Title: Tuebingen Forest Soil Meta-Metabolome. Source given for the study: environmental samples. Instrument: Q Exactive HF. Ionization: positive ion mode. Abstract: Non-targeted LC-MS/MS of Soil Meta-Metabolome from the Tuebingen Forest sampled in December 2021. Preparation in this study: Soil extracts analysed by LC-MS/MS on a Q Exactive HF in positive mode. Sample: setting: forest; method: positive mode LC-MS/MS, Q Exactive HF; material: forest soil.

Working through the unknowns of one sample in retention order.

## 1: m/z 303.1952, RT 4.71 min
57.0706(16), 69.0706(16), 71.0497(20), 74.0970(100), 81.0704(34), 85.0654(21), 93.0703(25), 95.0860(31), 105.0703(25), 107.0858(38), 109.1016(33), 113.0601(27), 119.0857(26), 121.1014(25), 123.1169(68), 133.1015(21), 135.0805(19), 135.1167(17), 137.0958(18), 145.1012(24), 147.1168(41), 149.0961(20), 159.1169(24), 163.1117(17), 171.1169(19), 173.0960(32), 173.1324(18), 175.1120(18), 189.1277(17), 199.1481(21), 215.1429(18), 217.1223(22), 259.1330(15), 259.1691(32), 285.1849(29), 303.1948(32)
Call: Likely formula C19H26O3 ([M+H]+, ion C19H27O3+).
Assigned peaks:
- 57.0706 C4H9+
- 69.0706 C5H9+
- 71.0497 C4H7O+
- 81.0704 C6H9+
- 85.0654 C5H9O+
- 93.0703 C7H9+
- 95.0860 C7H11+
- 105.0703 C8H9+
- 107.0858 C8H11+
- 109.1016 C8H13+
- 113.0601 C6H9O2+
- 119.0857 C9H11+
- 135.0805 C9H11O+
- 137.0958 C9H13O+
- 163.1117 C11H15O+
- 171.1169 C13H15+
- 173.0960 C12H13O+
- 175.1120 C12H15O+
- 189.1277 C13H17O+
- 199.1481 C15H19+
- 215.1429 C15H19O+
- 217.1223 C14H17O2+
- 259.1330 C16H19O3+
- 259.1691 C17H23O2+
- 285.1849 C19H25O2+
- 303.1948 C19H27O3+ precursor
Possible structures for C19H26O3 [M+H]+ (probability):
- Allethrin, C=CCC1=C(C)C(OC(=O)C2C(C=C(C)C)C2(C)C)CC1=O (0.16)
- CC1(C(=O)O)CCCC2(C)C3=CCC4CC3(CCC12)CC4=O (0.13)
- CC12CCC3C(CCC4C(=O)C(=O)CCC43C)C1CCC2=O (0.03)
- not listed (0.68)

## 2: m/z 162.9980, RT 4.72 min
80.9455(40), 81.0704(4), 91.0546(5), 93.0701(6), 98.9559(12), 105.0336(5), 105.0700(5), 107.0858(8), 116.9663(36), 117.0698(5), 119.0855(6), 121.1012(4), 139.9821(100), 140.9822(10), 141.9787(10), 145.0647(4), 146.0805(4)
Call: Reads as inorganic or metal-containing ion. This scan alone may not settle the call.

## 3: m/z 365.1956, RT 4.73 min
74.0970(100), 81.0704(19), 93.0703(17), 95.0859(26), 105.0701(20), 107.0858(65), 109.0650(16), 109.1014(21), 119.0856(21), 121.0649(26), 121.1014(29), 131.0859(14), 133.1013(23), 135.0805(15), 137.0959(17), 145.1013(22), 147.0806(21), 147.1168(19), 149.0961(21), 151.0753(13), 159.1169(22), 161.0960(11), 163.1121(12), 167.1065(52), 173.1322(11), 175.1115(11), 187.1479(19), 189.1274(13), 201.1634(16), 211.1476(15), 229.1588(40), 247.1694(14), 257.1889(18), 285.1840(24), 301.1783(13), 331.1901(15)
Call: Likely formula C20H28O6 ([M+H]+, ion C20H29O6+).
Assigned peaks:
- 81.0704 C6H9+
- 93.0703 C7H9+
- 95.0859 C7H11+
- 105.0701 C8H9+
- 107.0858 C8H11+
- 109.0650 C7H9O+
- 109.1014 C8H13+
- 119.0856 C9H11+
- 121.0649 C8H9O+
- 135.0805 C9H11O+
- 137.0959 C9H13O+
- 147.0806 C10H11O+
- 151.0753 C9H11O2+
- 161.0960 C11H13O+
- 163.1121 C11H15O+
- 167.1065 C10H15O2+
- 175.1115 C12H15O+
- 187.1479 C14H19+
- 189.1274 C13H17O+
- 201.1634 C15H21+
- 211.1476 C16H19+
- 229.1588 C16H21O+
- 247.1694 C16H23O2+

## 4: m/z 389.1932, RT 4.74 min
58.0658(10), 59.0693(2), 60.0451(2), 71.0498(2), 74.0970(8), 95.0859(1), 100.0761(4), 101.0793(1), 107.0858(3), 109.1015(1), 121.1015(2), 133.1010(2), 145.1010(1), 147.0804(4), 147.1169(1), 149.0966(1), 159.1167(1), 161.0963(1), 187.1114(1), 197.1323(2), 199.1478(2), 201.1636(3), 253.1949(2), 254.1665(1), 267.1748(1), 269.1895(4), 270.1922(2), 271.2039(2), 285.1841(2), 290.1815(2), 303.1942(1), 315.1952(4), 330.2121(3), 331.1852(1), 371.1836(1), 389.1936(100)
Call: Likely formula C20H30O6 ([M+Na]+, ion C20H30NaO6+).
Assigned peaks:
- 71.0498 C4H7O+
- 95.0859 C7H11+
- 107.0858 C8H11+
- 109.1015 C8H13+
- 147.0804 C10H11O+
- 161.0963 C11H13O+
- 187.1114 C13H15O+
- 197.1323 C15H17+
- 199.1478 C15H19+
- 201.1636 C15H21+
- 253.1949 C19H25+
- 254.1665 C18H22O+•
- 267.1748 C19H23O+
- 269.1895 C19H25O+
- 271.2039 C17H28NaO+
- 303.1942 C17H28NaO3+
- 315.1952 C20H27O3+
- 371.1836 C20H28NaO5+
- 389.1936 C20H30NaO6+ precursor

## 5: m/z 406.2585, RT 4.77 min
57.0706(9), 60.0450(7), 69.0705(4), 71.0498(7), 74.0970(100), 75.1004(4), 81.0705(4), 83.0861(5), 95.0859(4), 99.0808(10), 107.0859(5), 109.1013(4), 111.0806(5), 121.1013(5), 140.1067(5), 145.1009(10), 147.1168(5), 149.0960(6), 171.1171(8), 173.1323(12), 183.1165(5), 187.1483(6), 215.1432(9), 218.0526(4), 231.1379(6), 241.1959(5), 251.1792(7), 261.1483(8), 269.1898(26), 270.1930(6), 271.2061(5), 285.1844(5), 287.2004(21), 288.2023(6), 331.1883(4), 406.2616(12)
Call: Best ion formula, uncertain: C23H36NO5+.
Assigned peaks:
- 57.0706 C4H9+
- 60.0450 C2H6NO+
- 69.0705 C5H9+
- 71.0498 C4H7O+
- 74.0970 C4H12N+
- 81.0705 C6H9+
- 83.0861 C6H11+
- 95.0859 C7H11+
- 99.0808 C6H11O+
- 107.0859 C8H11+
- 109.1013 C8H13+
- 111.0806 C7H11O+
- 140.1067 C8H14NO+
- 171.1171 C13H15+
- 183.1165 C14H15+
- 187.1483 C14H19+
- 215.1432 C15H19O+
- 231.1379 C15H19O2+
- 241.1959 C18H25+
- 261.1483 C16H21O3+
- 269.1898 C19H25O+
- 271.2061 C19H27O+
- 287.2004 C19H27O2+
- 406.2616 C23H36NO5+ precursor

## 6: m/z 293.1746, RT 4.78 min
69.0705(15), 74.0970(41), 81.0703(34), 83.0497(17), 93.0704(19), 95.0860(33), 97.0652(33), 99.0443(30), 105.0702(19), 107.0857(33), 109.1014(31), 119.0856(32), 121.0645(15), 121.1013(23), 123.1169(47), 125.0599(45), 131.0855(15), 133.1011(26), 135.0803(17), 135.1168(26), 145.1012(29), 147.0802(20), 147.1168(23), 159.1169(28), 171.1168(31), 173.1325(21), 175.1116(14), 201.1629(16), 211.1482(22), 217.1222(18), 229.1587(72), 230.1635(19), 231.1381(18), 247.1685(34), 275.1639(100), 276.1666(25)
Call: Likely formula C17H24O4 ([M+H]+, ion C17H25O4+).
Assigned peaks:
- 69.0705 C5H9+
- 81.0703 C6H9+
- 83.0497 C5H7O+
- 93.0704 C7H9+
- 95.0860 C7H11+
- 97.0652 C6H9O+
- 99.0443 C5H7O2+
- 105.0702 C8H9+
- 107.0857 C8H11+
- 109.1014 C8H13+
- 119.0856 C9H11+
- 121.0645 C8H9O+
- 125.0599 C7H9O2+
- 135.0803 C9H11O+
- 147.0802 C10H11O+
- 171.1168 C13H15+
- 175.1116 C12H15O+
- 211.1482 C16H19+
- 217.1222 C14H17O2+
- 229.1587 C16H21O+
- 231.1381 C15H19O2+
- 275.1639 C17H23O3+

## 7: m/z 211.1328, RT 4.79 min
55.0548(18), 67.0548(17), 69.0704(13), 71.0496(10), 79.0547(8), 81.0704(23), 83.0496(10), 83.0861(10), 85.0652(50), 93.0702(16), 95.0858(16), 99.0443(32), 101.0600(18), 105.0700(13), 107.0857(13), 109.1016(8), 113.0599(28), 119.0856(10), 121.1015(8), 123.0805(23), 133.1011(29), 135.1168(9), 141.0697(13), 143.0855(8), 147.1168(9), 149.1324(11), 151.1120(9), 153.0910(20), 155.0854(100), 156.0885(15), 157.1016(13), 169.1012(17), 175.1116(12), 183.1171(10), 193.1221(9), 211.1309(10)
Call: Composition C12H19O3+; not identified further.
Assigned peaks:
- 55.0548 C4H7+
- 67.0548 C5H7+
- 69.0704 C5H9+
- 71.0496 C4H7O+
- 79.0547 C6H7+
- 81.0704 C6H9+
- 83.0496 C5H7O+
- 83.0861 C6H11+
- 85.0652 C5H9O+
- 93.0702 C7H9+
- 95.0858 C7H11+
- 99.0443 C5H7O2+
- 101.0600 C5H9O2+
- 105.0700 C8H9+
- 107.0857 C8H11+
- 109.1016 C8H13+
- 113.0599 C6H9O2+
- 119.0856 C9H11+
- 123.0805 C8H11O+
- 141.0697 C11H9+
- 143.0855 C11H11+
- 149.1324 C11H17+
- 151.1120 C10H15O+
- 153.0910 C9H13O2+
- 157.1016 C12H13+
- 175.1116 C12H15O+
- 193.1221 C12H17O2+
- 211.1309 C12H19O3+ precursor

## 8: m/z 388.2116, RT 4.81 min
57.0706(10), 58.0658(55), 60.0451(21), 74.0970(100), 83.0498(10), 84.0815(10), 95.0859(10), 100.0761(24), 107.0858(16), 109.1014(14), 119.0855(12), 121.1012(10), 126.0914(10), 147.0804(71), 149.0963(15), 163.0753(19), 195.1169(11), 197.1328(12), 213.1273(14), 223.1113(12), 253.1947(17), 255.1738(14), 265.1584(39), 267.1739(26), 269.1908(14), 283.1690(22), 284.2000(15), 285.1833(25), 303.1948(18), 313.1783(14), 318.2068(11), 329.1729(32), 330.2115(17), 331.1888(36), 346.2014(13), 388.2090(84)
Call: Losses from the precursor: C2H2O to 346.2014. Small ions: 147.0804 C10H11O+, 126.0914 C7H12NO+, 119.0855 C9H11+, 109.1014 C8H13+, 107.0858 C8H11+, 100.0761 C5H10NO+, 95.0859 C7H11+, 74.0970 C4H12N+.

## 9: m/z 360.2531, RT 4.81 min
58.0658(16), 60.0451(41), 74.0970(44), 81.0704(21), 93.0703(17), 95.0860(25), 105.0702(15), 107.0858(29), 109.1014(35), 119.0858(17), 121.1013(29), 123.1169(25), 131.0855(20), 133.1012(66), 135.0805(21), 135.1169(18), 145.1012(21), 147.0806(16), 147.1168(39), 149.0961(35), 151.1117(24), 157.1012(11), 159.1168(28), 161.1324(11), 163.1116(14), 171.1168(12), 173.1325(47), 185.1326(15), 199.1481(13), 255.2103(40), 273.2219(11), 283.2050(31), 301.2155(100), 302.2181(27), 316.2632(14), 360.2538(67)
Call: Likely formula C22H33NO3 ([M+H]+, ion C22H34NO3+).
Assigned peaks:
- 58.0658 C3H8N+
- 60.0451 C2H6NO+
- 74.0970 C4H12N+
- 81.0704 C6H9+
- 93.0703 C7H9+
- 95.0860 C7H11+
- 105.0702 C8H9+
- 107.0858 C8H11+
- 109.1014 C8H13+
- 119.0858 C9H11+
- 135.0805 C9H11O+
- 147.0806 C10H11O+
- 151.1117 C10H15O+
- 157.1012 C12H13+
- 161.1324 C12H17+
- 163.1116 C11H15O+
- 171.1168 C13H15+
- 185.1326 C14H17+
- 199.1481 C15H19+
- 255.2103 C19H27+
- 273.2219 C19H29O+
- 316.2632 C21H34NO+
- 360.2538 C22H34NO3+ precursor

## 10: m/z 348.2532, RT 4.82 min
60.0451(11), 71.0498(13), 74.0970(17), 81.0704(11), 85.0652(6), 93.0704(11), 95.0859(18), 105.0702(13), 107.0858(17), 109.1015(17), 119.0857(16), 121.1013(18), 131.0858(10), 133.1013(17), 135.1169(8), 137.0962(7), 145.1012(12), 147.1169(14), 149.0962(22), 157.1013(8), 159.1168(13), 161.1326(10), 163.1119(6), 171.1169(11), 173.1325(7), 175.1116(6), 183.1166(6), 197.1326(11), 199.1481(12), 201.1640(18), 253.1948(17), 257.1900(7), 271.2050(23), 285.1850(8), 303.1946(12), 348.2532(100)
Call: Composition C21H34NO3+; not identified further.
Assigned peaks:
- 71.0498 C4H7O+
- 81.0704 C6H9+
- 85.0652 C5H9O+
- 93.0704 C7H9+
- 95.0859 C7H11+
- 105.0702 C8H9+
- 107.0858 C8H11+
- 109.1015 C8H13+
- 119.0857 C9H11+
- 137.0962 C9H13O+
- 157.1013 C12H13+
- 161.1326 C12H17+
- 163.1119 C11H15O+
- 171.1169 C13H15+
- 175.1116 C12H15O+
- 183.1166 C14H15+
- 199.1481 C15H19+
- 201.1640 C15H21+
- 253.1948 C19H25+
- 257.1900 C18H25O+
- 285.1850 C19H25O2+
- 348.2532 C21H34NO3+ precursor

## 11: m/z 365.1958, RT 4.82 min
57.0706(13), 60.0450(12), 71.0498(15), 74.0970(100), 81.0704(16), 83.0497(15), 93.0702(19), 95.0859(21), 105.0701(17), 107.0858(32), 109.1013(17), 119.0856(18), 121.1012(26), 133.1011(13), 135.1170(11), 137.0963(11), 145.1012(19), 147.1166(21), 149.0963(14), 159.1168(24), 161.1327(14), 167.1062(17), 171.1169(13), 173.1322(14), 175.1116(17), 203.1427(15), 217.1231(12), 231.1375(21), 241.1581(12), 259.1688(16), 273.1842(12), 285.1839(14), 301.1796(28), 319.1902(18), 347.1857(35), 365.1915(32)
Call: Likely formula C20H28O6 ([M+H]+, ion C20H29O6+).
Assigned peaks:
- 57.0706 C4H9+
- 71.0498 C4H7O+
- 81.0704 C6H9+
- 83.0497 C5H7O+
- 93.0702 C7H9+
- 95.0859 C7H11+
- 105.0701 C8H9+
- 107.0858 C8H11+
- 109.1013 C8H13+
- 119.0856 C9H11+
- 137.0963 C9H13O+
- 161.1327 C12H17+
- 167.1062 C10H15O2+
- 171.1169 C13H15+
- 175.1116 C12H15O+
- 203.1427 C14H19O+
- 217.1231 C14H17O2+
- 231.1375 C15H19O2+
- 241.1581 C17H21O+
- 259.1688 C17H23O2+
- 301.1796 C19H25O3+
- 319.1902 C19H27O4+
- 347.1857 C20H27O5+

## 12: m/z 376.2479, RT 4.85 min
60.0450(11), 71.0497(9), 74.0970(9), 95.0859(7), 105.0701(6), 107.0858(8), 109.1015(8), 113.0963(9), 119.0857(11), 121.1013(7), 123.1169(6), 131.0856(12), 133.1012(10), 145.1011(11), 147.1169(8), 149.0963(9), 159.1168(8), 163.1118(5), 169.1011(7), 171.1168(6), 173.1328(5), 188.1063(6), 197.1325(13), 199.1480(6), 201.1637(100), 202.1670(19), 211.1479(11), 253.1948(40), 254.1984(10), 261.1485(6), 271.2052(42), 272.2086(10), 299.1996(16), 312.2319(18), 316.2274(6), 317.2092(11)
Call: Likely formula C22H33NO4 ([M+H]+, ion C22H34NO4+).
Assigned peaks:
- 60.0450 C2H6NO+
- 71.0497 C4H7O+
- 74.0970 C4H12N+
- 95.0859 C7H11+
- 105.0701 C8H9+
- 107.0858 C8H11+
- 109.1015 C8H13+
- 113.0963 C7H13O+
- 119.0857 C9H11+
- 163.1118 C11H15O+
- 169.1011 C13H13+
- 171.1168 C13H15+
- 197.1325 C15H17+
- 199.1480 C15H19+
- 201.1637 C15H21+
- 211.1479 C16H19+
- 253.1948 C19H25+
- 261.1485 C16H21O3+
- 271.2052 C19H27O+
- 312.2319 C21H30NO+
- 316.2274 C20H30NO2+

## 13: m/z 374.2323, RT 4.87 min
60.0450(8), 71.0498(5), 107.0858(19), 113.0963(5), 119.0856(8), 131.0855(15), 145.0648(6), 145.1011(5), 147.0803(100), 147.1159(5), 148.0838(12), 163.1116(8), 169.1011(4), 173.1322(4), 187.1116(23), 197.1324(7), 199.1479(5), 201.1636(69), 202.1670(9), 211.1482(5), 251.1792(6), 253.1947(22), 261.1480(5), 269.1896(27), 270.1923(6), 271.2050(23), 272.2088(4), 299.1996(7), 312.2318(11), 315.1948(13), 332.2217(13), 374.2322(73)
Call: Likely formula C22H31NO4 ([M+H]+, ion C22H32NO4+).
Assigned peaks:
- 60.0450 C2H6NO+
- 71.0498 C4H7O+
- 107.0858 C8H11+
- 113.0963 C7H13O+
- 119.0856 C9H11+
- 145.0648 C10H9O+
- 147.0803 C10H11O+
- 163.1116 C11H15O+
- 169.1011 C13H13+
- 187.1116 C13H15O+
- 197.1324 C15H17+
- 199.1479 C15H19+
- 201.1636 C15H21+
- 211.1482 C16H19+
- 251.1792 C19H23+
- 253.1947 C19H25+
- 261.1480 C16H21O3+
- 269.1896 C19H25O+
- 312.2318 C21H30NO+
- 332.2217 C20H30NO3+
- 374.2322 C22H32NO4+ precursor

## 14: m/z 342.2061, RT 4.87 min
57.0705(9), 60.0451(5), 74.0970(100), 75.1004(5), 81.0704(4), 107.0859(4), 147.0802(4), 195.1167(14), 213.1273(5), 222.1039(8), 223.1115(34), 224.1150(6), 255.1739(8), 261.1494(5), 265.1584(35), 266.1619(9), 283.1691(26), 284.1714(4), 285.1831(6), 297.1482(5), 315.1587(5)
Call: Best ion formula, uncertain: C21H28NO3+.
Assigned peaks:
- 57.0705 C4H9+
- 60.0451 C2H6NO+
- 74.0970 C4H12N+
- 81.0704 C6H9+
- 107.0859 C8H11+
- 147.0802 C10H11O+
- 195.1167 C15H15+
- 213.1273 C15H17O+
- 223.1115 C16H15O+
- 255.1739 C18H23O+
- 261.1494 C16H21O3+
- 265.1584 C19H21O+
- 283.1691 C19H23O2+
- 297.1482 C19H21O3+

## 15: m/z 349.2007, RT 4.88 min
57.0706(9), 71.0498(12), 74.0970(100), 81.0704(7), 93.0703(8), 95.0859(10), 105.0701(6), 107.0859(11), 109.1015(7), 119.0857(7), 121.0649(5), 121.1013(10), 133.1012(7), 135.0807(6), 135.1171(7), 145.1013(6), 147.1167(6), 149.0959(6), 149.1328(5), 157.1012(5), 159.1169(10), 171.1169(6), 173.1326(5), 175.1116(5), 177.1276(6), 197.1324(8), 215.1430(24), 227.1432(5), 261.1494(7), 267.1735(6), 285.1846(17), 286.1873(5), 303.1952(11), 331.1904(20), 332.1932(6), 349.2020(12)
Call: Likely formula C20H28O5 ([M+H]+, ion C20H29O5+).
Assigned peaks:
- 57.0706 C4H9+
- 71.0498 C4H7O+
- 81.0704 C6H9+
- 93.0703 C7H9+
- 95.0859 C7H11+
- 105.0701 C8H9+
- 107.0859 C8H11+
- 109.1015 C8H13+
- 119.0857 C9H11+
- 121.0649 C8H9O+
- 135.0807 C9H11O+
- 149.1328 C11H17+
- 157.1012 C12H13+
- 171.1169 C13H15+
- 175.1116 C12H15O+
- 177.1276 C12H17O+
- 197.1324 C15H17+
- 215.1430 C15H19O+
- 227.1432 C16H19O+
- 261.1494 C16H21O3+
- 285.1846 C19H25O2+
- 303.1952 C19H27O3+
- 331.1904 C20H27O4+
- 349.2020 C20H29O5+ precursor
